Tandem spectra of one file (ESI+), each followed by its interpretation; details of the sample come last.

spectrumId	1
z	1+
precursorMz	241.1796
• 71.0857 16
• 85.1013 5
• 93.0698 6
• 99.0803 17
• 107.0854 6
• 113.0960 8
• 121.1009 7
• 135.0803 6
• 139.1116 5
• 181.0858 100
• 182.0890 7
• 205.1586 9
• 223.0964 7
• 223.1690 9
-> Ion formula C14H25O3+; adduct and structure open. Much of the strong signal is not assigned to this ion. RT 3.8 min.

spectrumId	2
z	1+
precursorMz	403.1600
• 85.0285 4 <C4H5O2+>
• 133.1010 5 <C10H13+>
• 227.1278 100 <C12H19O4+ loss of C6H8O6>
• 228.1035 3
• 228.1307 5
• 331.2088 20
-> Ion C18H27O10+, likely [M+H]+ of C18H26O10; structure open. Estimated probability 0.80. RT 3.8 min.

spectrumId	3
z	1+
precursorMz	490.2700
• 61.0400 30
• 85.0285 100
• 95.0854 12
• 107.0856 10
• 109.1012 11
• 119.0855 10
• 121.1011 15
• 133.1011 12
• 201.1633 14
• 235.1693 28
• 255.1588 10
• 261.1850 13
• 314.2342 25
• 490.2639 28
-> Small ions: 133.1011 C10H13+, 121.1011 C9H13+, 119.0855 C9H11+, 109.1012 C8H13+, 107.0856 C8H11+, 95.0854 C7H11+, 85.0285 C4H5O2+. Ranked ion formulas (unconfirmed): C29H36N3O4+ 0.44. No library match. RT 3.8 min.

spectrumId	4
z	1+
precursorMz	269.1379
• 81.0700 26 <C6H9+ loss of C8H12O5>
• 93.0698 19 <C7H9+ loss of C7H12O5>
• 95.0855 20 <C7H11+ loss of C7H10O5>
• 105.0698 18 <C8H9+ loss of C6H12O5>
• 107.0490 17 <C7H7O+ loss of C7H14O4>
• 107.0854 22 <C8H11+ loss of C6H10O5>
• 129.0545 32 <C6H9O3+ loss of C8H12O2>
• 133.1010 28 <C10H13+ loss of C4H8O5>
• 149.0960 42 <C10H13O+ loss of C4H8O4>
• 187.1115 18 <C13H15O+ loss of CH6O4>
• 191.1065 17 <C12H15O2+ loss of C2H6O3>
• 205.1224 28 <C13H17O2+ loss of CH2O2 + H2O>
• 215.1065 19 <C14H15O2+ loss of 3 H2O>
• 233.1171 100 <C14H17O3+ loss of 2 H2O>
-> Ion C14H21O5+, likely [M+H]+ of C14H20O5; structure open. Estimated probability 0.78. RT 3.8 min.

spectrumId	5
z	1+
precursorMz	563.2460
• 61.0400 24
• 81.0699 16 <C6H9+>
• 85.0285 31 <C4H5O2+>
• 95.0855 16 <C7H11+>
• 109.1010 15 <C8H13+>
• 159.1166 14 <C12H15+>
• 199.0212 21 <C6H8NaO6+>
• 201.1273 18 <C14H17O+>
• 219.1378 25 <C14H19O2+>
• 255.1143 22
• 291.0916 21 <C8H19O11+>
• 310.2008 20
• 387.2141 100 <C21H32NaO5+ loss of C6H8O6>
• 563.2484 15 <precursor>
-> Ion formula probably C27H40NaO11+. Estimated probability 0.80. RT 3.8 min.

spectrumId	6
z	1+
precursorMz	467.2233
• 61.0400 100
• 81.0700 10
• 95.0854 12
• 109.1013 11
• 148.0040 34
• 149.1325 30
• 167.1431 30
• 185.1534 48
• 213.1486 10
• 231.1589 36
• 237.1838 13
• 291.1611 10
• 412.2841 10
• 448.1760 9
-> Small ions: 167.1431 C11H19O+, 149.1325 C11H17+, 109.1013 C8H13+, 95.0854 C7H11+, 81.0700 C6H9+. Formula: undetermined. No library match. RT 3.9 min.

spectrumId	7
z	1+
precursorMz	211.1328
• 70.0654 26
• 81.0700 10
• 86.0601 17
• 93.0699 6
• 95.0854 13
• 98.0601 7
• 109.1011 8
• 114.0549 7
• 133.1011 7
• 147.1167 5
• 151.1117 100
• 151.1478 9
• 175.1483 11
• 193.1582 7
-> Neutral losses: C2H4O2 to 151.1117. Small ions: 151.1478 C11H19+, 151.1117 C10H15O+, 147.1167 C11H15+, 133.1011 C10H13+, 109.1011 C8H13+, 95.0854 C7H11+, 93.0699 C7H9+, 81.0700 C6H9+. Formula: undetermined. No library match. RT 3.9 min.

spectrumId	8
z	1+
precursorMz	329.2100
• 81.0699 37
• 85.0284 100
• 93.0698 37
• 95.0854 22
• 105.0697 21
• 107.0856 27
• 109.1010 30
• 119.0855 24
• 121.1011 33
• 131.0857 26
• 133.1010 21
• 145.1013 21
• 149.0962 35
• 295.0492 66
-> Small ions: 149.0962 C10H13O+, 145.1013 C11H13+, 133.1010 C10H13+, 131.0857 C10H11+, 121.1011 C9H13+, 119.0855 C9H11+, 109.1010 C8H13+, 107.0856 C8H11+, 105.0697 C8H9+, 95.0854 C7H11+, 93.0698 C7H9+, 85.0284 C4H5O2+, 81.0699 C6H9+. Formula: undetermined. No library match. RT 3.9 min.

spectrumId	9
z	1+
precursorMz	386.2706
• 60.0812 4 <C3H10N+>
• 70.0654 9 <C4H8N+>
• 81.0700 5 <C6H9+>
• 85.0285 14 <C4H5O2+>
• 95.0854 5 <C7H11+>
• 105.0700 4 <C8H9+>
• 109.1013 4 <C8H13+>
• 119.0856 4 <C9H11+>
• 147.1168 6 <C11H15+>
• 172.1113 4 <C12H14N+>
• 210.1397 4 <C16H18+•>
• 311.2003 7 <C21H27O2+ loss of C3H9NO>
• 368.2590 10 <C24H34NO2+ loss of H2O>
• 386.2689 100 <precursor>
-> Ion formula probably C24H36NO3+. Estimated probability 0.78. RT 3.9 min.

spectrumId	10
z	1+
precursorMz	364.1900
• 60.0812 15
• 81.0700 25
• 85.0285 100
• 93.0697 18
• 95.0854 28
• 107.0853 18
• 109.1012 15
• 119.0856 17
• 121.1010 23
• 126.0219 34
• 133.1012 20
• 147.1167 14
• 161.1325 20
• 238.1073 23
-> Small ions: 161.1325 C12H17+, 147.1167 C11H15+, 133.1012 C10H13+, 121.1010 C9H13+, 119.0856 C9H11+, 109.1012 C8H13+, 107.0853 C8H11+, 95.0854 C7H11+, 93.0697 C7H9+, 85.0285 C4H5O2+, 81.0700 C6H9+, 60.0812 C3H10N+. Possible markers: 85.0285 (the acylcarnitine marker). Ranked ion formulas (unconfirmed): C15H30N3O5S+ 0.10. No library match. RT 3.8 min.

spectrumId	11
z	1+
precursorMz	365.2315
• 60.0812 18
• 81.0700 10 <C6H9+>
• 85.0285 100 <C4H5O2+>
• 93.0698 11 <C7H9+>
• 95.0854 19 <C7H11+>
• 107.0856 8 <C8H11+>
• 121.1012 13 <C9H13+>
• 126.0221 10
• 139.1118 7 <C9H15O+>
• 144.1019 8
• 162.0223 11
• 175.0884 7
• 329.2106 12 <C21H29O3+ loss of 2 H2O>
• 347.2218 13 <C21H31O4+ loss of H2O>
-> Ion formula probably C21H33O5+. Estimated probability 0.54. RT 3.7 min.

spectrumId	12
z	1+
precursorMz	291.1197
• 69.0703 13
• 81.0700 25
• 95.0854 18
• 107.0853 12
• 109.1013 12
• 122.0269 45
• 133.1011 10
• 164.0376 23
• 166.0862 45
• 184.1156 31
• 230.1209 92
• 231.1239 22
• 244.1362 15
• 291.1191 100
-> Ion formula C14H20NaO5+; adduct and structure open. Another ion of the same compound would help confirm this. Much of the strong signal is not assigned to this ion. RT 3.8 min.

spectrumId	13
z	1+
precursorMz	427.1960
• 85.0285 8 <C4H5O2+>
• 114.0662 10
• 126.0218 14
• 149.0961 11 <C10H13O+>
• 165.0910 100 <C10H13O2+>
• 166.0945 16
• 177.0909 10 <C11H13O2+>
• 191.1066 24 <C12H15O2+>
• 203.1066 19 <C13H15O2+>
• 251.1273 19 <C14H19O4+ loss of C7H12O5>
• 251.1620 19
• 283.1685 12 <C19H23O2+ loss of C2H8O7>
• 301.1790 20 <C19H25O3+ loss of C2H6O6>
• 302.1830 9
-> Ion formula probably C21H31O9+. Another ion of the same compound would help confirm this. Estimated probability 0.63. RT 3.9 min.

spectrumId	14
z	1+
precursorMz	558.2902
• 61.0400 16
• 85.0284 17 <C4H5O2+>
• 121.1012 14 <C9H13+>
• 141.0181 19 <C6H5O4+>
• 149.1324 18 <C11H17+>
• 151.0388 27 <C8H7O3+>
• 165.0911 14 <C10H13O2+>
• 253.1945 15 <C19H25+>
• 271.2065 24 <C19H27O+>
• 302.1750 18 <C18H24NO3+>
• 311.1997 19
• 329.2109 50 <C21H29O3+>
• 347.2218 100 <C21H31O4+>
• 365.2326 21 <C21H33O5+ loss of C6H11NO6>
-> Ion C27H44NO11+, likely [M+NH4]+ of C27H40O11; structure open. Estimated probability 0.81. RT 3.7 min.
Candidates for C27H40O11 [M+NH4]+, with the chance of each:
  Tetrahydroaldosterone-3-glucuronide, CC12CCC(OC3OC(C(=O)O)C(O)C(O)C3O)CC1CCC1C2C2CC3(C(O)O2)C(C(=O)CO)CCC13: 0.21
  CC12CCC(OC3OC(C(=O)O)C(O)C(O)C3O)CC1CCC1C2C(=O)CC2(C)C1CCC2(O)C(=O)CO: 0.21
  CC12CCC(O)CC1CCC1C2C(=O)CC2(C)C1CCC2(O)C(=O)COC1OC(C(=O)O)C(O)C(O)C1O: 0.04
  other: 0.54

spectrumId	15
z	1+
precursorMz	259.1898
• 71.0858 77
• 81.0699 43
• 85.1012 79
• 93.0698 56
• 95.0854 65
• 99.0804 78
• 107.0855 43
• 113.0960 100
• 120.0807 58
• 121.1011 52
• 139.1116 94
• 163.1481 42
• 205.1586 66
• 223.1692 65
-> Neutral losses: 2 H2O to 223.1692, 3 H2O to 205.1586. Ranked ion formulas (unconfirmed): C14H27O4+ 0.57. If right, neutral C14H26O4, [M+H]+. Under C14H27O4+: assigned ions: 223.1692 C14H23O2+, 205.1586 C14H21O+, 163.1481 C12H19+, 139.1116 C9H15O+, 121.1011 C9H13+, 113.0960 C7H13O+, 107.0855 C8H11+, 99.0804 C6H11O+, 95.0854 C7H11+, 93.0698 C7H9+, 85.1012 C6H13+, 81.0699 C6H9+, 71.0858 C5H11+. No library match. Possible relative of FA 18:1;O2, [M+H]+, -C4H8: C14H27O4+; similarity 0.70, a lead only. RT 3.8 min.

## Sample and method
Sample origin: Homo sapiens
MS platform: Q Exactive
Study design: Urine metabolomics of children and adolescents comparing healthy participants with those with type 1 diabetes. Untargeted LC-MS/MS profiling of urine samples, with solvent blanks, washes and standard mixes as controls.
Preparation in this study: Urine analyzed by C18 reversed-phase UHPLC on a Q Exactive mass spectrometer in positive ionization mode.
Sample metadata: method: C18 RP-UHPLC positive mode, Q Exactive; material: urine; clinical group: healthy
Study: SEED Grants - - Urine
